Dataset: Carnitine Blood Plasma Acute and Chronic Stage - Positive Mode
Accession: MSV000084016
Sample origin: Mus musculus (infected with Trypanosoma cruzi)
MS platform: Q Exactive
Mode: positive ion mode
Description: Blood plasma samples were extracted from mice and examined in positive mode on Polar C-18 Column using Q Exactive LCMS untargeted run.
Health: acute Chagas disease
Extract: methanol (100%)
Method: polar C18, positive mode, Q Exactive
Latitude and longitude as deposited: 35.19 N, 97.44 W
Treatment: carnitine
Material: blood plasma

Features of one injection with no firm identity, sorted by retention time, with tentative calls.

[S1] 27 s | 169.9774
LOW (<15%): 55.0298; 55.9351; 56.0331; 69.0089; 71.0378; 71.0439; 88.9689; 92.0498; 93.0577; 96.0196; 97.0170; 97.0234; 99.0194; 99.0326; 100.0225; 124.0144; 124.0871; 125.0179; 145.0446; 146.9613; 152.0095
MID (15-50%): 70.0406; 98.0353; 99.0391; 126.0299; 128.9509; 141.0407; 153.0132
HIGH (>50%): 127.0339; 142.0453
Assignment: Reads as iron adduct ion (FeC4H6N2O2+).

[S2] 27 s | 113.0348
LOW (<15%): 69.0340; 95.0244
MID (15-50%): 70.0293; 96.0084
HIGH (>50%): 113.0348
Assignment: Likely Uracil, O=c1cc[nH]c(=O)[nH]1 (C4H4N2O2, [M+H]+). Class: Diazines.
Peak formulas, by exact mass: 70.0293 C3H4NO+; 95.0244 C4H3N2O+; 96.0084 C4H2NO2+; 113.0348 precursor
Possible structures for C4H4N2O2 [M+H]+ (probability): 0.80 Uracil, O=c1cc[nH]c(=O)[nH]1; 0.20 not listed

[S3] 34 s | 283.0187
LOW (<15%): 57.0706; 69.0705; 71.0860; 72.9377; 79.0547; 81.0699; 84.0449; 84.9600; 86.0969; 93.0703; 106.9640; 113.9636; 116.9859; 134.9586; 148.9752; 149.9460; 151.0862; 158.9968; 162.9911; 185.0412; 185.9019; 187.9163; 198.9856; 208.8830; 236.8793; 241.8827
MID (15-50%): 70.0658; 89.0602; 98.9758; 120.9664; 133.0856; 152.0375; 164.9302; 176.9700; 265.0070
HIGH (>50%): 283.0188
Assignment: Precursor loses H3PO4 to 185.0412, C6H10O5 to 120.9664. Fragments with one fitting formula: 81.0699 C6H9+, 79.0547 C6H7+, 71.0860 C5H11+, 70.0658 C4H8N+, 69.0705 C5H9+, 57.0706 C4H9+. Formula: undetermined. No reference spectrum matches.

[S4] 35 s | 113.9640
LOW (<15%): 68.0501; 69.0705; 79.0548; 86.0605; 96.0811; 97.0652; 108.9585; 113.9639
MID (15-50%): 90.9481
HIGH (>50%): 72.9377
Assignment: Reads as iron adduct ion (FeC2H4NO+).

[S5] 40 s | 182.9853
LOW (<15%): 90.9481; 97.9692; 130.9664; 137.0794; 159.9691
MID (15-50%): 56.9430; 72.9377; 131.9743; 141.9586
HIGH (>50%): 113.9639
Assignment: Reads as inorganic or metal-containing ion.

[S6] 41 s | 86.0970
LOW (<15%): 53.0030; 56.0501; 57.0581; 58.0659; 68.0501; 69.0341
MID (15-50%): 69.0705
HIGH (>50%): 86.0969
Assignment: C5H12N+; most likely C5H11N as [M+H]+. No structure assigned.
Peak formulas, by exact mass: 56.0501 C3H6N+; 58.0659 C3H8N+; 69.0705 C5H9+; 86.0969 precursor
Possible structures for C5H11N [M+H]+ (probability): 0.15 pentan-2-imine, CCCC(C)=N; 0.10 Piperidine, C1CCNCC1; 0.75 not listed

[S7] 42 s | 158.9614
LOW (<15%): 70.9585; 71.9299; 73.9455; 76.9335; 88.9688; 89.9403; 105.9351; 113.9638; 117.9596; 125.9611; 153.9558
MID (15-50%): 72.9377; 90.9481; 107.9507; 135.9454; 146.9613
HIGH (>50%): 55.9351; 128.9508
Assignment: Reads as inorganic or metal-containing ion.

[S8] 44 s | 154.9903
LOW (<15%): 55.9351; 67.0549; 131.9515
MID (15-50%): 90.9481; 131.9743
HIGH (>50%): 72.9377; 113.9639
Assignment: Reads as inorganic or metal-containing ion.

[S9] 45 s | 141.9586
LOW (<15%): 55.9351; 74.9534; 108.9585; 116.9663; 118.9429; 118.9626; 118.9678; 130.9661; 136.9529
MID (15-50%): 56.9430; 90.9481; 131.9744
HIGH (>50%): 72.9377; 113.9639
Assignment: Reads as inorganic or metal-containing ion.

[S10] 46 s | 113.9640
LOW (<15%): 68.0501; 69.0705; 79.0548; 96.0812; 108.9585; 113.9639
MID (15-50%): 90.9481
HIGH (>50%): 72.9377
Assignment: Reads as iron adduct ion (FeC2H4NO+).

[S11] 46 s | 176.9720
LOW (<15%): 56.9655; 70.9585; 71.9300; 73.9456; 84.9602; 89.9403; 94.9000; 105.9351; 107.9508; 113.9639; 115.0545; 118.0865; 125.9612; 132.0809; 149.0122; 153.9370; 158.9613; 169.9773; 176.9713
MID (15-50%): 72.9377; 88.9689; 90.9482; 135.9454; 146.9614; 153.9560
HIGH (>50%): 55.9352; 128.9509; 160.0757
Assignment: Reads as inorganic or metal-containing ion.

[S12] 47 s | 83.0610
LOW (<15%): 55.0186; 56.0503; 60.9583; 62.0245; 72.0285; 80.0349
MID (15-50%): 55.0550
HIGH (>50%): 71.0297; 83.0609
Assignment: Precursor loses HCN to 56.0503. Fragments with one fitting formula: 56.0503 C3H6N+, 55.0550 C4H7+. Formula: undetermined. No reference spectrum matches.

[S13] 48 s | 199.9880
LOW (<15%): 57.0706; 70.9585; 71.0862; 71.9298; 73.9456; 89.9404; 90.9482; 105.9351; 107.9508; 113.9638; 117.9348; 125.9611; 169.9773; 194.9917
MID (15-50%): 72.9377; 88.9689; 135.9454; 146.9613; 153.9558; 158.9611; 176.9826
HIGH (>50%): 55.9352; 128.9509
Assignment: Reads as inorganic or metal-containing ion.

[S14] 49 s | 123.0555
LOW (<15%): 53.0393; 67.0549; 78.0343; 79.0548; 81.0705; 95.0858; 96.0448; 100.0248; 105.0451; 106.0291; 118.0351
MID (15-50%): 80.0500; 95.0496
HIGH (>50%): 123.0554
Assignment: The ion is C6H7N2O+.

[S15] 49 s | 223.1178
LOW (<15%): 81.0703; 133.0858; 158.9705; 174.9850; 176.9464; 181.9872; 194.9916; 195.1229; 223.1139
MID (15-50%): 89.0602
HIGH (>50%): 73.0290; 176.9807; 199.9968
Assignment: The ion is C9H19O6+. Some main peaks are unassigned, so the spectrum may be mixed.

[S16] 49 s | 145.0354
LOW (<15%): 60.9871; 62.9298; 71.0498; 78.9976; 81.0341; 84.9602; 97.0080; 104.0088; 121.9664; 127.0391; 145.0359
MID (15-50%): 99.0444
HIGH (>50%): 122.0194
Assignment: Fragments with one fitting formula: 99.0444 C5H7O2+. Formula: undetermined. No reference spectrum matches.
